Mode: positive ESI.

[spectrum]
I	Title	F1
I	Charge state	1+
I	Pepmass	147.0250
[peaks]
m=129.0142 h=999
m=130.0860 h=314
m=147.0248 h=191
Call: Mass differences fit H2O to 129.0142. No confident formula. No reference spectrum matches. Retention 52 s.

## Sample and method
Organism: Homo sapiens
MS platform: LTQ Orbitrap
Treatment: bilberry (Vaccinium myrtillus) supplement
Material: urine
Method: positive ionization, DDA, LTQ Orbitrap
Time: 240 min
Dataset: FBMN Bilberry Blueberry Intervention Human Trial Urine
